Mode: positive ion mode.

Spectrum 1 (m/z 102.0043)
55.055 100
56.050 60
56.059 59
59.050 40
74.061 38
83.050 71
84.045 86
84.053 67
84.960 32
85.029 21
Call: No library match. No confident formula. Elutes at 0.2 min.

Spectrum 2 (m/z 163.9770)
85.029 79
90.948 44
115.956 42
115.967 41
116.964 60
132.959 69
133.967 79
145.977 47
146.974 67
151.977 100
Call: Reads as iron adduct ion (FeC3H8O4+). Elutes at 0.2 min.

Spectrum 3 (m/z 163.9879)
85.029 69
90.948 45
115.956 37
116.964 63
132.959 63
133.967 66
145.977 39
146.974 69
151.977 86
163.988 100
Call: Reads as iron adduct ion (FeC2H8N2O3+). Elutes at 0.2 min.

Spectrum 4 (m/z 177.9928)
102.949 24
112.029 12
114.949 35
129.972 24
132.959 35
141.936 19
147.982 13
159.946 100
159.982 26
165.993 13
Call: Likely inorganic or metal-containing ion. Elutes at 0.2 min.

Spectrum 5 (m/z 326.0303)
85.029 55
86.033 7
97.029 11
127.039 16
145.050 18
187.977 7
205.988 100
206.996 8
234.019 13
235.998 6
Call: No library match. No confident formula. Fragments with one fitting formula: 97.029 C5H5O2+, 85.029 C4H5O2+. Elutes at 0.2 min.

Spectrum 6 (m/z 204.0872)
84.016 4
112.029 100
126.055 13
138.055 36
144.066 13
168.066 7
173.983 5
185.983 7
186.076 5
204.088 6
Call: Composition C8H14NO5+; not identified further. Much of the strong signal is not assigned to this ion. Elutes at 0.2 min.

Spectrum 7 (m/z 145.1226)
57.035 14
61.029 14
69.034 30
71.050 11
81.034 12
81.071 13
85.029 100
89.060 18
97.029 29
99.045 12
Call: C8H17O2+; most likely C8H16O2 as [M+H]+. No structure assigned. Much of the strong signal is not assigned to this ion. Elutes at 0.2 min.

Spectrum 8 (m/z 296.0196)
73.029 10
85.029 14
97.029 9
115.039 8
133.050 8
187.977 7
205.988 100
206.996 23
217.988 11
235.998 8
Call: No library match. No confident formula. Fragments with one fitting formula: 115.039 C5H7O3+, 85.029 C4H5O2+, 73.029 C3H5O2+. Elutes at 0.2 min.

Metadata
Species: Mus musculus
Instrument: Q-Exactive
Study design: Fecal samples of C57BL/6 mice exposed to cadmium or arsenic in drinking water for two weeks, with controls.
Run details: material: feces; strain: C57BL/6; time: 2 weeks exposure; method: nanoLC Q-Exactive positive DDA; medium: drinking water
Project: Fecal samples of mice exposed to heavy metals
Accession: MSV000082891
